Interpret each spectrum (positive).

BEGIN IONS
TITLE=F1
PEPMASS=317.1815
84.0412 281
86.0958 999 C5H12N+
102.0546 172 C4H8NO2+
110.0707 548 C5H8N3+
129.1029 248
141.0623 210
143.1177 975 C7H15N2O+
152.0576 222 C7H8N2O2+•
171.1119 281 C8H15N2O2+
232.0936 203
END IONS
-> Ion C13H25N4O5+, likely [M+H]+ of C13H24N4O5; structure open. This scan alone may not settle the call. RT 69 s.
Chance of each structure for C13H24N4O5 [M+H]+: 0.15 Gly-Leu-Gln, CC(C)CC(NC(=O)CN)C(=O)NC(CCC(N)=O)C(=O)O | 0.11 Gly-Ile-Gln, CCC(C)C(NC(=O)CN)C(=O)NC(CCC(N)=O)C(=O)O | 0.74 none of these

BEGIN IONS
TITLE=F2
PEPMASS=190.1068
84.0431 999 C4H6NO+
84.0794 60 C5H10N+
85.0457 72
86.0948 46
102.0549 176 C4H8NO2+ loss of C4H8O2
121.0316 43
130.0502 129
133.0230 41
153.0436 34
167.9824 41
END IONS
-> Composition C8H16NO4+; not identified further. This scan alone may not settle the call. RT 69 s.

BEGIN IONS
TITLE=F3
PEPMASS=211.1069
84.0803 407 C5H10N+
86.0604 279 C4H8NO+
91.0525 186
93.0694 380 C7H9+
98.0597 164 C5H8NO+
103.0539 174 C8H7+
114.0545 531 C5H8NO2+ loss of C5H7NO
121.0659 999
122.0690 319
211.1062 703 C10H15N2O3+ (precursor)
END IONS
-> Ion C10H15N2O3+, likely [M+H]+ of C10H14N2O3; structure open. This scan alone may not settle the call. RT 70 s.

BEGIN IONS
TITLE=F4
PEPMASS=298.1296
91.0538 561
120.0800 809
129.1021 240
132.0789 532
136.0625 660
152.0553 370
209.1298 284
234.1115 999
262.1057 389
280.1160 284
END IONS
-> Tentative composition C14H20NO6+. This scan alone may not settle the call. RT 71 s.

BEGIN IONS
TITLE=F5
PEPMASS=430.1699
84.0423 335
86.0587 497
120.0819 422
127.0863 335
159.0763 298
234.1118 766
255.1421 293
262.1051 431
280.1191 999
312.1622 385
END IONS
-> Composition C19H28NO10+; not identified further. This scan alone may not settle the call. RT 73 s.

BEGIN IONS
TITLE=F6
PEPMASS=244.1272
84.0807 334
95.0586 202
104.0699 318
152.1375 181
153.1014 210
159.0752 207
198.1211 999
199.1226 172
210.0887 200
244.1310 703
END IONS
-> Losses from the precursor: CH2O2 to 198.1211. Fragments with one fitting formula: 159.0752 C6H11N2O3+, 153.1014 C8H13N2O+, 104.0699 C4H10NO2+, 84.0807 C5H10N+. Formula: undetermined. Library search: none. RT 74 s.

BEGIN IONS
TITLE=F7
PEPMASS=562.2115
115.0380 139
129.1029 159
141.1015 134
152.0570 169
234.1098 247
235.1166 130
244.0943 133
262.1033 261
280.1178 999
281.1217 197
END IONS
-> Tentative composition C24H36NO14+. This scan alone may not settle the call. RT 74 s.

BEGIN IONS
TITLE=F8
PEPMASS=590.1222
97.0278 234 C5H5O2+
129.1026 245
152.0557 999 C5H6N5O+
153.0605 139
185.1028 118 C7H13N4O2+
227.0610 181
255.1633 121
310.0612 104
352.6874 106
587.2891 114
END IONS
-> Ion C19H25N7O13P+, likely [M+H]+ of C19H24N7O13P; structure open. This scan alone may not settle the call. RT 75 s.
Chance of each structure for C19H24N7O13P [M+H]+: 0.10 Nc1nc2c(ncn2C2OC(CO)C(OP(=O)(O)OCC3OC(n4ccc(=O)[nH]c4=O)C(O)C3O)C2O)c(=O)[nH]1 | 0.09 N=c1nc(O)c2ncn(C3OC(COP(=O)(O)OC4C(O)C(CO)OC4n4ccc(O)nc4=O)C(O)C3O)c2[nH]1 | 0.07 Nc1nc2c(ncn2C2OC(COP(=O)(O)OC3C(CO)OC(n4ccc(=O)[nH]c4=O)C3O)C(O)C2O)c(=O)[nH]1 | 0.06 Nc1nc2c(ncn2C2OC(CO)C(O)C2OP(=O)(O)OC2C(O)C(CO)OC2n2ccc(=O)[nH]c2=O)c(=O)[nH]1 | 0.05 Nc1nc2c(ncn2C2OC(COP(=O)(O)OCC3OC(n4ccc(=O)[nH]c4=O)C(O)C3O)C(O)C2O)c(=O)[nH]1 | 0.63 none of these

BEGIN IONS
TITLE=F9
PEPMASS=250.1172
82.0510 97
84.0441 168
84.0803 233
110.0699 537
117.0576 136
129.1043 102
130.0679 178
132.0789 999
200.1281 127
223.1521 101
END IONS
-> Fragments with one fitting formula: 84.0803 C5H10N+, 84.0441 C4H6NO+. Formula: undetermined. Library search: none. RT 75 s.

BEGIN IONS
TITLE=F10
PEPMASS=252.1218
86.0970 104
91.0521 75
110.0710 361
117.0571 77
120.0803 255 C8H10N+
121.0642 124 C8H9O+
130.0639 71 C9H8N+
132.0801 999 C9H10N+
178.1358 82
206.1190 93
END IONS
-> Composition C13H18NO4+; not identified further. This scan alone may not settle the call. RT 78 s.

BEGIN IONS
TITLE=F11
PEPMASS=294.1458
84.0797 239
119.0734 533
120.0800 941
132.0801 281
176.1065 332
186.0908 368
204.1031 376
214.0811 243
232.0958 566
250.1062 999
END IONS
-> Fragments with one fitting formula: 132.0801 C9H10N+, 120.0800 C8H10N+. Formula: undetermined. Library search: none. RT 79 s.

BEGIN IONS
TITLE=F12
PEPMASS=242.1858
84.0801 851 C5H10N+
85.0398 269 C3H5N2O+
86.0956 752 C5H12N+
112.0762 297
113.0340 249 C4H5N2O2+
113.1074 555 C6H13N2+
141.1012 890 C7H13N2O+
152.1427 423 C10H18N+ loss of C2H6N2O2
197.1629 412 C11H21N2O+ loss of CH3NO
225.1598 999
END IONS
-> Ion C12H24N3O2+, likely [M+H]+ of C12H23N3O2; structure open. RT 80 s.
Chance of each structure for C12H23N3O2 [M+H]+: 0.40 3-(4-aminobutyl)-6-(2-methylpropyl)piperazine-2,5-dione, CC(C)CC1NC(=O)C(CCCCN)NC1=O | 0.10 3-(4-aminobutyl)-6-[(2S)-butan-2-yl]piperazine-2,5-dione, CCC(C)C1NC(=O)C(CCCCN)NC1=O (in silico) | 0.50 none of these

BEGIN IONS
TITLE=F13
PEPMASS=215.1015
81.0702 142 C6H9+
82.0656 197 C5H8N+
85.0397 331 C3H5N2O+
99.0904 513 C5H11N2+
110.0595 115 C6H8NO+
113.0382 214
127.0866 999 C6H11N2O+ loss of C3H4O3
128.0898 193
152.1059 115
197.0953 174
END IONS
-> Composition C9H15N2O4+; not identified further. This scan alone may not settle the call. RT 81 s.

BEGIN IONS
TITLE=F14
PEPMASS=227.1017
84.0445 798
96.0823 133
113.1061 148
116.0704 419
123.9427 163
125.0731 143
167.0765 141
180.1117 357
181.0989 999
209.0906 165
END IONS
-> Composition C10H15N2O4+; not identified further. This scan alone may not settle the call. RT 82 s.

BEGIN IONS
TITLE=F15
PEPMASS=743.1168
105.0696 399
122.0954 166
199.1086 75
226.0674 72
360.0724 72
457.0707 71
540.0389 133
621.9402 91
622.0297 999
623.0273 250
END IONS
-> Fragments with one fitting formula: 122.0954 C8H12N+, 105.0696 C8H9+. Formula: undetermined. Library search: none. RT 82 s.

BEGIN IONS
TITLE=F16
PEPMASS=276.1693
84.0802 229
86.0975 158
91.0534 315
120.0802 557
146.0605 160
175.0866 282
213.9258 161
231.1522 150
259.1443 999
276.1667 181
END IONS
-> Tentative composition C15H22N3O2+. This scan alone may not settle the call. RT 84 s.

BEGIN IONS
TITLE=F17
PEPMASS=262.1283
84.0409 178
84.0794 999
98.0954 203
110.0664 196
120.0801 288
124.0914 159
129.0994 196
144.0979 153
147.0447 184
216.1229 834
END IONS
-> Ion C11H20NO6+, likely [M+H]+ of C11H19NO6; structure open. RT 85 s.

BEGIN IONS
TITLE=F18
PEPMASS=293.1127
84.0434 119 C4H6NO+
84.0794 435 C5H10N+
91.0535 112 C7H7+
107.0489 194 C7H7O+
107.0655 143
110.0710 186
119.0471 106
120.0790 135
136.0742 999 C8H10NO+
152.0551 114 C4H10NO5+
END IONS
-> Tentative composition C14H17N2O5+. RT 85 s.
Chance of each structure for C14H18N2O6 [M+H-H2O]+: 0.16 tyrosylglutamic acid, NC(Cc1ccc(O)cc1)C(=O)NC(CCC(=O)O)C(=O)O | 0.84 none of these

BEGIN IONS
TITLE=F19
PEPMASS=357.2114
86.0597 685 C4H8NO+
86.0956 279 C5H12N+
87.0654 83
110.0736 69
129.1011 147 C6H13N2O+
141.0994 65
143.1172 408 C7H15N2O+
189.0866 999 C7H13N2O4+
190.0927 73
240.1316 46
END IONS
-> Tentative composition C16H29N4O5+. This scan alone may not settle the call. RT 88 s.
Chance of each structure for C16H28N4O5 [M+H]+: 0.24 Ile-Pro-Gln, CCC(C)C(N)C(=O)N1CCCC1C(=O)NC(CCC(N)=O)C(=O)O | 0.13 Leu-Pro-Gln, CC(C)CC(N)C(=O)N1CCCC1C(=O)NC(CCC(N)=O)C(=O)O | 0.63 none of these

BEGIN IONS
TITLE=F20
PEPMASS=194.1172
83.9395 104
84.0790 115
106.0659 93
107.0489 613 C7H7O+ loss of C4H9NO
108.0447 108 C6H6NO+ loss of C5H10O
135.0434 999 C8H7O2+ loss of C3H9N
149.0932 85
172.9512 95
175.1176 98
194.1195 121
END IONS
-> Ion C11H16NO2+, likely [M+H]+ of C11H15NO2; structure open. RT 89 s.

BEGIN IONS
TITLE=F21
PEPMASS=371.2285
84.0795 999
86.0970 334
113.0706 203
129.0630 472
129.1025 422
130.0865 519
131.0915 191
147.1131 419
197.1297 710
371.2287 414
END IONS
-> Composition C17H31N4O5+; not identified further. This scan alone may not settle the call. RT 90 s.

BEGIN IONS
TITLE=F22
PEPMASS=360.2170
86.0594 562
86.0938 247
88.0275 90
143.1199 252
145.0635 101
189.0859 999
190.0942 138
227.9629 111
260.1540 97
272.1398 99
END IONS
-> Tentative composition C21H30NO4+. Some main peaks are unassigned, so the spectrum may be mixed. RT 91 s.

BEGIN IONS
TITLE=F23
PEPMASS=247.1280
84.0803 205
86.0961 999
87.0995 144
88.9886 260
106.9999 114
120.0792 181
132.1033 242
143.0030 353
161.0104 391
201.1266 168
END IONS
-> Composition C10H19N2O5+; not identified further. This scan alone may not settle the call. RT 93 s.

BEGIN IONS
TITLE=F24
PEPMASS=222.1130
84.0798 187 C5H10N+
84.9592 176
103.0543 231 C8H7+
118.0651 164 C8H8N+
119.0714 999 C8H9N+•
120.0804 136 C8H10N+
131.0843 129 C10H11+ loss of C2H5NO3
143.0737 257
158.0947 585 C11H12N+ loss of CH2O2 + H2O
176.1088 213
END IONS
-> Tentative composition C12H16NO3+. RT 94 s.

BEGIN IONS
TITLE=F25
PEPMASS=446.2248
86.0590 795 C4H8NO+
88.0388 176 C3H6NO2+
129.1035 183
143.0789 230
143.1167 228 C7H15N2O+
166.0943 162
171.0753 201 C7H11N2O3+
258.1114 142 C15H16NO3+
276.1177 999 C10H18N3O6+
277.1185 257
END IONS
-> Ion C18H32N5O8+, likely [M+H]+ of C18H31N5O8; structure open. This scan alone may not settle the call. RT 96 s.
Chance of each structure for C18H31N5O8 [M+H]+: 0.07 CC(C)CC(NC(=O)CN)C(=O)N1CC(O)CC1C(=O)NCC(=O)NC(CO)C(=O)O (in silico) | 0.03 CCC(C)C(NC(=O)CN)C(=O)N1CC(O)CC1C(=O)NCC(=O)NC(CO)C(=O)O (in silico) | 0.90 none of these

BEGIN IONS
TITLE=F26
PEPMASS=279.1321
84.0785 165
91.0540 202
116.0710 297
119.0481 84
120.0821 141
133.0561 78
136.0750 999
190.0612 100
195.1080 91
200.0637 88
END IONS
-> Fragments with one fitting formula: 136.0750 C8H10NO+, 91.0540 C7H7+. Formula: undetermined. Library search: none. RT 98 s.

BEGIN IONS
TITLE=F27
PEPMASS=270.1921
96.0805 66 C6H10N+
98.0605 282
141.1018 155 C7H13N2O+
166.1226 162 C10H16NO+
183.1481 631 C10H19N2O+ loss of C2H5N3O
184.1510 86
185.1042 67
211.1421 999 C11H19N2O2+ loss of CH5N3
212.1421 88
270.1932 230 C12H24N5O2+ (precursor)
END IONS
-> Ion C12H24N5O2+, likely [M+H]+ of C12H23N5O2; structure open. This scan alone may not settle the call. RT 100 s.
Chance of each structure for C12H23N5O2 [M+H]+: 0.31 cyclo(L-Leu-Arg), CC(C)CC1NC(=O)C(CCCNC(=N)N)NC1=O | 0.06 CCC(C)C1NC(=O)C(CCCNC(=N)N)NC1=O (in silico) | 0.63 none of these

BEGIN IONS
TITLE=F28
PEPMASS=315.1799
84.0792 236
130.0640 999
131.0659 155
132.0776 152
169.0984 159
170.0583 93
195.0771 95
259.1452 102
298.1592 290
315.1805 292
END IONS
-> Tentative composition C17H23N4O2+. This scan alone may not settle the call. RT 104 s.

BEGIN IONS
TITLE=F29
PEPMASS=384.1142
84.0780 105
162.0724 120
181.1006 106
188.0567 141 C10H8N2O2+•
189.0637 117 C8H7N5O+•
192.0526 182 C9H8N2O3+•
206.0658 180 C8H8N5O2+
211.1082 136 C13H13N3+•
234.0607 149 C9H8N5O3+
252.0722 999
END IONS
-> [M+H]+ of C14H17N5O8; probably S-N6-succinyladenosine, O=C(O)CC(Nc1ncnc2c1ncn2C1OC(CO)C(O)C1O)C(=O)O or a near isomer. RT 105 s.
Chance of each structure for C14H17N5O8 [M+H]+: 0.47 S-N6-succinyladenosine, O=C(O)CC(Nc1ncnc2c1ncn2C1OC(CO)C(O)C1O)C(=O)O | 0.03 Nc1nc2c(c(=O)[nH]1)n(CC=CC(=O)O)c(=O)n2C1OC(CO)C(O)C1O | 0.50 none of these

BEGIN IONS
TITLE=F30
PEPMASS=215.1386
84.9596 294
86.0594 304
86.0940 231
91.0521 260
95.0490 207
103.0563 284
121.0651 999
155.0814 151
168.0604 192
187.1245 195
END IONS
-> Tentative composition C10H19N2O3+. Some main peaks are unassigned, so the spectrum may be mixed. RT 110 s.

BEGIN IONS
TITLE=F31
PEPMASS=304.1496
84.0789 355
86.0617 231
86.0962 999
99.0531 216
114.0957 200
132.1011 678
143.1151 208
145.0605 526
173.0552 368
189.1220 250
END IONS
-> Tentative composition C12H22N3O6+. RT 110 s.

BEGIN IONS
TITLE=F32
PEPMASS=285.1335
81.0437 105 C4H5N2+
109.0682 130
110.0705 999 C5H8N3+
111.0729 205
120.0804 206 C8H10N+
138.0679 103
166.0597 162 C7H8N3O2+
167.0582 100
212.1181 285
285.1329 174 C15H17N4O2+ (precursor)
END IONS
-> Tentative composition C15H17N4O2+. This scan alone may not settle the call. RT 111 s.
Chance of each structure for C15H16N4O2 [M+H]+: 0.25 CYCLO(-HIS-PHE), O=C1NC(Cc2cnc[nH]2)C(=O)NC1Cc1ccccc1 | 0.75 none of these

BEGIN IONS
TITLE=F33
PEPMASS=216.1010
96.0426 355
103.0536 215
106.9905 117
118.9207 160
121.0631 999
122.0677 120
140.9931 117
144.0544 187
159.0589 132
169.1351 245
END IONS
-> Tentative composition C13H14NO2+. This scan alone may not settle the call. Some main peaks are unassigned, so the spectrum may be mixed. RT 112 s.

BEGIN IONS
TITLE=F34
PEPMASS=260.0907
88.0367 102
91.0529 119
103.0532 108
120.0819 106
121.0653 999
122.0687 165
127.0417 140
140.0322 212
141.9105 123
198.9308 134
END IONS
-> Tentative composition C14H14NO4+. This scan alone may not settle the call. RT 112 s.

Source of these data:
Organism: Cutibacterium acnes
MS platform: maXis
Study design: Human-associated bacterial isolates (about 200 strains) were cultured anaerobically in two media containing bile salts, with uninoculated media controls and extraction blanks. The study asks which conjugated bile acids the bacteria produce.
Run details: strain: Propionibacterium acnes HL063PA2; method: polar C18 reverse phase, positive ESI, maXis Q-ToF; material: bacterial culture; time: 72 h anaerobic incubation; medium: fecal culture medium with bile salts; extract: methanol
Project: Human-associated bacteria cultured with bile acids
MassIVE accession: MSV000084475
